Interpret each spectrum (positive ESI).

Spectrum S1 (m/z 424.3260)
57.0336 100 C3H5O+
57.9942 1
59.0493 27 C3H7O+
69.0699 2
74.0964 2
81.0698 4 C6H9+
87.0808 1
96.0906 1
97.0649 2
98.8986 2
99.0804 27 C6H11O+
101.0961 5 C6H13O+
109.1010 2
115.0753 14 C6H11O2+
117.0909 8 C6H13O2+
135.9339 2
145.1262 1
157.1222 30 C9H17O2+
167.1431 2
175.1324 2
240.0269 2
366.2044 1
Result: [M+NH4]+ of C21H42O7; best candidate, uncertain: C=CCOCC(C)OCC(C)OCC(C)OCC(C)OCC(C)OCC(C)O. Elutes at 18.1 min.
Chance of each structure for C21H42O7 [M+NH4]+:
- C=CCOCC(C)OCC(C)OCC(C)OCC(C)OCC(C)OCC(C)O (61%)
- C=CCOC(C)COC(C)COC(C)COC(C)COC(C)COC(C)CO (in silico) (3%)
- not listed (36%)

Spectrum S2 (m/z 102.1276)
56.0495 2
58.0652 9 C3H8N+ loss of C3H8
60.0808 1 C3H10N+ loss of C3H6
72.0807 2 C4H10N+ loss of C2H6
74.0599 9
74.0963 12 C4H12N+ loss of C2H4
84.0443 1
84.0805 1
85.0284 4
102.1276 100 precursor
Result: [M+H]+ of C6H15N; best candidate, uncertain: Triethylamine, CCN(CC)CC. Likely class: Organonitrogen compounds. Elutes at 18.1 min.
Chance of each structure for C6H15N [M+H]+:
- Triethylamine, CCN(CC)CC (55%)
- not listed (45%)

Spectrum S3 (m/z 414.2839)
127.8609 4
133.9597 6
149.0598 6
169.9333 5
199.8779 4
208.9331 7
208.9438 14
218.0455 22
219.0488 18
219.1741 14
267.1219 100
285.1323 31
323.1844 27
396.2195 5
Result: Composition C22H40NO6+; not identified further. Some main peaks are unassigned, so the spectrum may be mixed. Elutes at 18.1 min.

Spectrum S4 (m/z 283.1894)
57.0700 3
59.0492 7 C3H7O+
69.0698 3
81.0698 3
85.0646 2
89.0597 3
91.0541 2
95.0854 4
107.0492 3
109.0648 2
109.1013 4
119.0854 15 C9H11+ loss of C7H16O4
121.0646 37 C8H9O+ loss of C8H18O3
121.1010 4
133.1008 2
143.0854 2
145.1010 3
147.0803 3
147.1170 2
149.0959 100 C10H13O+ loss of C6H14O3
173.0594 4
195.1168 2
219.1742 3
221.1321 4
222.0795 4
223.1476 3
227.1063 13
227.1424 2
237.1265 3
237.1635 3
241.1584 2
251.1609 5
265.1586 5
265.1783 4
265.1943 5
283.1874 8 precursor
Result: Ion formula probably C16H27O4+. This ion alone may not settle the call. Elutes at 18.1 min.

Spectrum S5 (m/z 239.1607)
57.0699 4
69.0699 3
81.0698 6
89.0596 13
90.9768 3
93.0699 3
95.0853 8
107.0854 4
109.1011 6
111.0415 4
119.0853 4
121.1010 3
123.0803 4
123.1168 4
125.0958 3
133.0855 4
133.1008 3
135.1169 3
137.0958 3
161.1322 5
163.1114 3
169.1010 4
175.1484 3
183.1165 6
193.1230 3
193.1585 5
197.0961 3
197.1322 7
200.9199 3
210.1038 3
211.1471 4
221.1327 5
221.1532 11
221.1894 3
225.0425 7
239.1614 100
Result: Fragments with one fitting formula: 89.0596 C4H9O2+, 69.0699 C5H9+, 57.0699 C4H9+. Possible markers: 89.0596 (polyethylene glycol unit). Elutes at 18.2 min.

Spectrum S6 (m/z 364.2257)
109.0647 1
132.0805 1
168.0650 1
182.0805 1
196.0638 7
204.9960 1
208.0964 2
217.1090 5
230.1170 2
238.1434 4
244.1327 82 C15H18NO2+ loss of C9H12
258.1482 32 C16H20NO2+ loss of C8H10
266.1387 3
272.1638 5 C17H22NO2+ loss of C7H8
273.1717 95 C17H23NO2+•
307.1562 3
308.1637 74 C20H22NO2+ loss of C4H8
320.1851 2
332.2000 2
333.1849 1
334.2166 2
346.2172 1
346.2452 2
364.2263 100 precursor
Result: C24H30NO2+; most likely C24H29NO2 as [M+H]+. No structure assigned. Elutes at 18.2 min.

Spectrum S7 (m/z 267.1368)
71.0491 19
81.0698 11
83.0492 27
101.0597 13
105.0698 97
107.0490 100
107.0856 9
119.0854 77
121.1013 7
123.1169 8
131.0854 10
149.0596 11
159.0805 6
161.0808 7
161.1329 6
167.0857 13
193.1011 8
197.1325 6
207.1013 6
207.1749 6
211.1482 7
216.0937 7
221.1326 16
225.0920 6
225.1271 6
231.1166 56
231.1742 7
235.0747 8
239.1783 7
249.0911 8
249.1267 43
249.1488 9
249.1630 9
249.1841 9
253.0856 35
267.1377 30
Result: Neutral losses: H2O to 249.1267, 2 H2O to 231.1166, CH2O2 to 221.1326. Ranked ion formulas (unconfirmed): C18H19O2+, score 0.89. Assuming C18H19O2+: fragment formulas: 249.1267 C18H17O+, 231.1166 C18H15+, 225.1271 C16H17O+, 225.0920 C15H13O2+, 221.1326 C17H17+, 211.1482 C16H19+, 197.1325 C15H17+, 193.1011 C15H13+, 167.0857 C13H11+, 159.0805 C11H11O+, 149.0596 C9H9O2+, 131.0854 C10H11+, 121.1013 C9H13+, 119.0854 C9H11+, 107.0856 C8H11+, 107.0490 C7H7O+, 105.0698 C8H9+, 101.0597 C5H9O2+, 83.0492 C5H7O+, 81.0698 C6H9+, 71.0491 C4H7O+. Elutes at 18.2 min.

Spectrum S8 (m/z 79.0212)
61.0107 18 C2H5S+ loss of H2O
62.0186 4
62.9900 2
63.9978 55
66.9369 1
79.0212 100 precursor
Result: Dimethyl sulfoxide, C[S+](C)[O-]; C2H6OS, [M+H]+. No standard was run. Elutes at 18.3 min.
Chance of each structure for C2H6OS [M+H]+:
- Dimethyl sulfoxide, C[S+](C)[O-] (90%)
- not listed (10%)

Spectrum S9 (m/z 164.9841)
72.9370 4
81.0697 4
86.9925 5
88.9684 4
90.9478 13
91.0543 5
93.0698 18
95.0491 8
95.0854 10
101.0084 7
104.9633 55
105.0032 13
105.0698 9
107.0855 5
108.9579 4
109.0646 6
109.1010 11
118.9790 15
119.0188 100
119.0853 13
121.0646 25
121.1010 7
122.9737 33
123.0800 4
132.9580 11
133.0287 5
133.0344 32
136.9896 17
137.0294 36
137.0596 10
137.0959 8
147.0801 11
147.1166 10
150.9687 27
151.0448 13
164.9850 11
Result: Neutral losses: CO to 136.9896, C2H2O to 122.9737, CH2O2 to 118.9790, C2H4O2 to 104.9633. Elutes at 18.3 min.

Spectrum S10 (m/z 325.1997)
57.0701 6 C4H9+
72.9722 1
109.1010 3
111.0440 2
115.0389 2
133.1013 2
142.9381 3
147.0806 1
153.0547 2
164.8497 1
167.0856 2
171.1168 2
179.0854 3
181.0494 5 C9H9O4+ loss of C9H20O
181.1020 1
183.1171 1
195.0804 2
209.1170 78 C12H17O3+ loss of C6H12O2
223.0749 18
233.0593 12
237.1117 100 C13H17O4+ loss of C5H12O
251.0697 4
251.1063 5
251.1271 4
265.1946 2
269.1374 8 C14H21O5+ loss of C4H8
279.1751 2
293.1732 2
301.6935 2
307.1722 7
307.2054 2
325.1978 9 precursor
Result: C18H29O5+; most likely C18H28O5 as [M+H]+. No structure assigned. Elutes at 18.3 min.

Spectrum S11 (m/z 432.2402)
107.0491 46 C7H7O+
121.0645 1
142.9384 2
149.0596 100 C9H9O2+
155.0370 2
205.1220 4 C13H17O2+
219.1741 24 C15H23O+
303.0890 36 C13H19O6S+ loss of C8H19N
311.1257 9
432.2419 2 precursor
Result: Ion formula probably C21H38NO6S+. Elutes at 18.3 min.
Chance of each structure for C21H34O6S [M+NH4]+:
- CC(C)(C)c1cc(CCC(=O)OCCCCS(=O)(=O)O)cc(C(C)(C)C)c1O (in silico) (16%)
- not listed (84%)

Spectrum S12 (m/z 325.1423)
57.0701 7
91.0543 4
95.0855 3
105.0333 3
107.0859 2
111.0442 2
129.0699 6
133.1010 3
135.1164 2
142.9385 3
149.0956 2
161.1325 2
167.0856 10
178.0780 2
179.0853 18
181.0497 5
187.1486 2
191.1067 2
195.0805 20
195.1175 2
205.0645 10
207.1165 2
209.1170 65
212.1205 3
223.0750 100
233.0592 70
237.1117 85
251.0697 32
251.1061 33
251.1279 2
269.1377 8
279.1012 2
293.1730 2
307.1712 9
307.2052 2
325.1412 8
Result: Likely calcium adduct ion: CaC14H25N2O4+. Elutes at 18.3 min.

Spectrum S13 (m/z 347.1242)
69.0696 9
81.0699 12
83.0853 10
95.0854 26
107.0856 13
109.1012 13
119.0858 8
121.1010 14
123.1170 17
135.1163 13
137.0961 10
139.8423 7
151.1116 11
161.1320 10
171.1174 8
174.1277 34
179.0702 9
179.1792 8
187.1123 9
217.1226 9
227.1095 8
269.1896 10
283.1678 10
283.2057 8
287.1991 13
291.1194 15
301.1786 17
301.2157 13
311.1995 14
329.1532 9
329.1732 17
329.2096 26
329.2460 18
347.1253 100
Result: Composition C20H20NaO4+; not identified further. This ion alone may not settle the call. Elutes at 18.3 min.

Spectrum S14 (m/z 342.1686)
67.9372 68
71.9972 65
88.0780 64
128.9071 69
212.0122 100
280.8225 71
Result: Ion formula probably C20H24NO4+. A better scan would help confirm this. Elutes at 18.3 min.

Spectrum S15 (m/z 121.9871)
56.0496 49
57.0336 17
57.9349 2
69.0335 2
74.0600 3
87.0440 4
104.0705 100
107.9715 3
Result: Reads as inorganic or metal-containing ion. A better scan would help confirm this. Elutes at 18.3 min.

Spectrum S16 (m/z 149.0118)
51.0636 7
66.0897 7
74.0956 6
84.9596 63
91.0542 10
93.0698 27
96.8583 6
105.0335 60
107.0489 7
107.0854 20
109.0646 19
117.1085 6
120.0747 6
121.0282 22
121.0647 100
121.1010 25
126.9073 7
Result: No confident match or formula. Elutes at 18.4 min.

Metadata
MS platform: Q Exactive HF
Sample: extract: solid-phase extraction (HLB disk), acetonitrile/water 10:90; method: LC-HRMS Q Exactive HF, positive mode; setting: river, Luxembourg monitoring; material: river surface water
Study: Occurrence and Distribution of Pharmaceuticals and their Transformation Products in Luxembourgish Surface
